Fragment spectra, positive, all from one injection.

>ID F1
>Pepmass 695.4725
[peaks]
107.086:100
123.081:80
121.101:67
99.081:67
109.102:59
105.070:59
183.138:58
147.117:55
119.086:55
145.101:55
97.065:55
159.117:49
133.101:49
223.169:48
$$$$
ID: By mass alone: 159.117 C12H15+, 145.101 C11H13+, 133.101 C10H13+, 121.101 C9H13+, 119.086 C9H11+, 109.102 C8H13+, 107.086 C8H11+, 105.070 C8H9+, 99.081 C6H11O+, 97.065 C6H9O+. It comes off at 18.1 min.

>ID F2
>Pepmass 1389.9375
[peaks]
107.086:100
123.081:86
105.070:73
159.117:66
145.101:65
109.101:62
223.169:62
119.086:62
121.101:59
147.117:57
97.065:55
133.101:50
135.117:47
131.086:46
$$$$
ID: [M+H]+ of C78H132O20; a weak lead is COC1CC(C)OC(CCC(C)C2OC(=O)C=CC(C)=CCC(O)CC3C=CCC(CC(OC)C(C)C(O)CC(O)C(C)C(O)C(C)C(C(C)CCC4CC(OC)CC(C)O4)OC(=O)C=CC(C)=CCC(O)CC4C=CCC(CC(OC)C(C)C(O)CC(O)C(C)C(O)C2C)O4)O3)C1 or something close to it. It comes off at 18.1 min.
Annotated peaks: 159.117 C12H15+ | 147.117 C11H15+ | 145.101 C11H13+ | 135.117 C10H15+ | 133.101 C10H13+ | 131.086 C10H11+ | 123.081 C8H11O+ | 121.101 C9H13+ | 119.086 C9H11+ | 109.101 C8H13+ | 107.086 C8H11+ | 105.070 C8H9+ | 97.065 C6H9O+

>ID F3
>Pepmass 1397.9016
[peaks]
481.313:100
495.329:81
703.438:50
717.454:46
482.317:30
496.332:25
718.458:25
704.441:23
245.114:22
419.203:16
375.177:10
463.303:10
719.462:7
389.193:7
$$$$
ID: [M+Na]+ of C77H130O20; a weak lead is swinholide B, COC1CC(C)OC(CCC(C)C(O)C(C)C2OC(=O)C=CC(C)=CCC(O)CC3C=CCC(CC(OC)C(C)C(O)CC(O)C(C)C(C(C)C(O)C(C)CCC4CC(OC)CC(C)O4)OC(=O)C=CC(C)=CCC(O)CC4C=CCC(CC(OC)CC(O)CC(O)C2C)O4)O3)C1 or something close to it. It comes off at 18.1 min.

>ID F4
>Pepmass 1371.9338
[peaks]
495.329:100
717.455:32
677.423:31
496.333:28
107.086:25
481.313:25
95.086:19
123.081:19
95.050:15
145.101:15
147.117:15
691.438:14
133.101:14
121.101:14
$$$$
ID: Best ion formula, uncertain: C78H131O19+. Another ion of the same compound would help confirm this. It comes off at 18.1 min.
Annotated peaks: 495.329 C35H43O2+ | 481.313 C34H41O2+ | 147.117 C11H15+ | 145.101 C11H13+ | 133.101 C10H13+ | 123.081 C8H11O+ | 121.101 C9H13+ | 107.086 C8H11+ | 95.086 C7H11+ | 95.050 C6H7O+

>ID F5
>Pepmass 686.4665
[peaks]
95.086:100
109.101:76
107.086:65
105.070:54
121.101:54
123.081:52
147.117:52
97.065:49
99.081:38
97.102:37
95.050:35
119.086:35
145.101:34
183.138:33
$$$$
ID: Ranked ion formulas (unconfirmed): C33H68NO13+ (score 0.10, explains 96%). By mass alone: 147.117 C11H15+, 145.101 C11H13+, 121.101 C9H13+, 119.086 C9H11+, 109.101 C8H13+, 107.086 C8H11+, 105.070 C8H9+, 99.081 C6H11O+, 97.102 C7H13+, 97.065 C6H9O+, 95.086 C7H11+, 95.050 C6H7O+. It comes off at 18.1 min.

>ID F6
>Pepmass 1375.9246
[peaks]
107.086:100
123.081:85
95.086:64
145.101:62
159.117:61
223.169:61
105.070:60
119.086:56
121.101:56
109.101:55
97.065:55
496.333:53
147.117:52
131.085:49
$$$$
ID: [M+H]+ of C77H130O20; a weak lead is Swinholide B, COC1CC(O)CC(O)C(C)C(C(C)C(O)C(C)CCC2CC(OC)CC(C)O2)OC(=O)C=CC(C)=CCC(O)CC2CC=CC(CC(OC)C(C)C(O)CC(O)C(C)C(C(C)C(O)C(C)CCC3CC(OC)CC(C)O3)OC(=O)C=CC(C)=CCC(O)CC3CC=CC(C1)O3)O2 or something close to it. It comes off at 18.1 min.
Annotated peaks: 159.117 C12H15+ | 147.117 C11H15+ | 145.101 C11H13+ | 131.085 C10H11+ | 123.081 C8H11O+ | 121.101 C9H13+ | 119.086 C9H11+ | 109.101 C8H13+ | 107.086 C8H11+ | 105.070 C8H9+ | 97.065 C6H9O+ | 95.086 C7H11+

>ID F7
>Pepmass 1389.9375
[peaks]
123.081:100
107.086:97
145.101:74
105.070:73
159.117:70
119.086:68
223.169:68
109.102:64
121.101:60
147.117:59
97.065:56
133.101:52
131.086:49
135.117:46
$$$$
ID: [M+H]+ of C78H132O20; a weak lead is COC1CC(C)OC(CCC(C)C(O)C(C)C2OC(=O)C=CC(C)=CCC(O)CC3C=CCC(CC(OC)C(C)C(O)CC(O)C(C)C(C(C)C(O)C(C)CCC4CC(OC)CC(C)O4)OC(=O)C=CC(C)=CCC(O)CC4C=CC(CO4)CC(OC)C(C)C(O)CC(O)C2C)O3)C1 or something close to it. It comes off at 18.1 min.
Annotated peaks: 159.117 C12H15+ | 147.117 C11H15+ | 145.101 C11H13+ | 135.117 C10H15+ | 133.101 C10H13+ | 131.086 C10H11+ | 123.081 C8H11O+ | 121.101 C9H13+ | 119.086 C9H11+ | 109.102 C8H13+ | 107.086 C8H11+ | 105.070 C8H9+ | 97.065 C6H9O+

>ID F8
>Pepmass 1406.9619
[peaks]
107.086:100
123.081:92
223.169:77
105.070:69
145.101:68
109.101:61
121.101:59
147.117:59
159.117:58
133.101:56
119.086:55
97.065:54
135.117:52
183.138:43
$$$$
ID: C78H136NO20+; most likely C78H132O20 as [M+NH4]+. No structure assigned. It comes off at 18.1 min.
Ranked candidates for C78H132O20 [M+NH4]+: Swinholide A, COC1CC(C)OC(CCC(C)C(O)C(C)C2OC(=O)C=CC(C)=CCC(O)CC3C=CCC(CC(OC)C(C)C(O)CC(O)C(C)C(C(C)C(O)C(C)CCC4CC(OC)CC(C)O4)OC(=O)C=CC(C)=CCC(O)CC4C=CCC(CC(OC)C(C)C(O)CC(O)C2C)O4)O3)C1: 7% | COC1CC(C)OC(CCC(C)C(O)C(C)C(O)C(C)C2CC(O)C(C)C(OC)CC3CC=CC(CC(O)CC=C(C)C=CC(=O)OC(C(C)CCC4CC(OC)CC(C)O4)C(C)C(O)C(C)C(O)CC(O)C(C)C(OC)CC4CC=CC(CC(O)CC=C(C)C=CC(=O)O2)O4)O3)C1: 4% | none of these: 89%
Annotated peaks: 183.138 C11H19O2+ | 159.117 C12H15+ | 147.117 C11H15+ | 145.101 C11H13+ | 135.117 C10H15+ | 133.101 C10H13+ | 123.081 C8H11O+ | 121.101 C9H13+ | 119.086 C9H11+ | 109.101 C8H13+ | 107.086 C8H11+ | 105.070 C8H9+ | 97.065 C6H9O+

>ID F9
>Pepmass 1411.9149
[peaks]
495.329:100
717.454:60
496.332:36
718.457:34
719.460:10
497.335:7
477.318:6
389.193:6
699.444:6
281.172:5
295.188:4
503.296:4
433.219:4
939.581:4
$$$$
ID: Best ion formula, uncertain: C78H132NaO20+. It comes off at 18.1 min.
Annotated peaks: 495.329 C35H43O2+ | 477.318 C35H41O+ | 389.193 C29H25O+

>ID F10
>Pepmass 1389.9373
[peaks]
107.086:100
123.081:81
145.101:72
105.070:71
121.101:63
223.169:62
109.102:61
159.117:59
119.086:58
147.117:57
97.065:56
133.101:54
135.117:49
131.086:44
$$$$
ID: [M+H]+ of C78H132O20; a weak lead is COC1CC(C)OC(CCC(C)C(O)C(C)C2OC(=O)C=CC(C)=CCC(O)CC3C=CCC(CC(OC)C(C)C(O)CC(O)C(C)C(C(C)C(O)C(C)CCC4CC(OC)CC(C)O4)OC(=O)C=CC(C)=CCC(O)CC4C=CC(CO4)CC(OC)C(C)C(O)CC(O)C2C)O3)C1 or something close to it. It comes off at 18.1 min.
Annotated peaks: 159.117 C12H15+ | 147.117 C11H15+ | 145.101 C11H13+ | 135.117 C10H15+ | 133.101 C10H13+ | 131.086 C10H11+ | 123.081 C8H11O+ | 121.101 C9H13+ | 119.086 C9H11+ | 109.102 C8H13+ | 107.086 C8H11+ | 105.070 C8H9+ | 97.065 C6H9O+

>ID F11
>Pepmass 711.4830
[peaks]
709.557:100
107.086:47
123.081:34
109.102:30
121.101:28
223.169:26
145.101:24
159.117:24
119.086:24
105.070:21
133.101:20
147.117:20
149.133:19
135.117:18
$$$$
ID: By mass alone: 159.117 C12H15+, 149.133 C11H17+, 147.117 C11H15+, 145.101 C11H13+, 135.117 C10H15+, 133.101 C10H13+, 121.101 C9H13+, 119.086 C9H11+, 109.102 C8H13+, 107.086 C8H11+, 105.070 C8H9+. It comes off at 18.1 min.

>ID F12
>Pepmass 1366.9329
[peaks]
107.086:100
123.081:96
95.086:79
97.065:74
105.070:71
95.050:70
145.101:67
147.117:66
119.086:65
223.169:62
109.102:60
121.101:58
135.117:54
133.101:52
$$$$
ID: By mass alone: 147.117 C11H15+, 145.101 C11H13+, 135.117 C10H15+, 133.101 C10H13+, 121.101 C9H13+, 119.086 C9H11+, 109.102 C8H13+, 107.086 C8H11+, 105.070 C8H9+, 97.065 C6H9O+, 95.086 C7H11+, 95.050 C6H7O+. It comes off at 18.1 min.

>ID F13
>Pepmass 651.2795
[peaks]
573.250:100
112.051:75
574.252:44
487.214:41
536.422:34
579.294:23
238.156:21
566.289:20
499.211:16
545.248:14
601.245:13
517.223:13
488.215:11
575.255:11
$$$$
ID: By mass alone: 112.051 C4H6N3O+. It comes off at 18.1 min.

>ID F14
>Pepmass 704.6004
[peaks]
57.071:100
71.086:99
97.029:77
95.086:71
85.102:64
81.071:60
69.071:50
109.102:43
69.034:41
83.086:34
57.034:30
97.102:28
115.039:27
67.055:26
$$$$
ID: [M+NH4]+ of C40H78O8; a weak lead is CCCCCCC(C)CCCCCCCCCOCC(O)COC1C(O)C(O)C(O)C1OC(=O)CCCCCCCCCCC(C)CC or something close to it. It comes off at 18.1 min.
Annotated peaks: 115.039 C5H7O3+ | 109.102 C8H13+ | 97.102 C7H13+ | 97.029 C5H5O2+ | 95.086 C7H11+ | 85.102 C6H13+ | 83.086 C6H11+ | 81.071 C6H9+ | 71.086 C5H11+ | 69.071 C5H9+ | 69.034 C4H5O+ | 67.055 C5H7+ | 57.071 C4H9+ | 57.034 C3H5O+

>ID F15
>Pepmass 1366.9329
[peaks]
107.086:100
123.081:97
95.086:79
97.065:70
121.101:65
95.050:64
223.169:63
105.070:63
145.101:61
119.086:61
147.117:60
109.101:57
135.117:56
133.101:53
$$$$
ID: By mass alone: 147.117 C11H15+, 145.101 C11H13+, 135.117 C10H15+, 133.101 C10H13+, 121.101 C9H13+, 119.086 C9H11+, 109.101 C8H13+, 107.086 C8H11+, 105.070 C8H9+, 97.065 C6H9O+, 95.086 C7H11+, 95.050 C6H7O+. It comes off at 18.2 min.

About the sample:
Organism or sample type: Theonella swinhoei
MS platform: Q Exactive
Study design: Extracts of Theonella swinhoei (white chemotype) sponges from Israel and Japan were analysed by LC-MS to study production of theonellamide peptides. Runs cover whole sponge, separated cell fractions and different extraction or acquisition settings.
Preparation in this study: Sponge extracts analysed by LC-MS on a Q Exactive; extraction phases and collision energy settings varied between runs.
Material: sponge tissue
Dataset: Theonella swinhoei (white chemotype)
Repository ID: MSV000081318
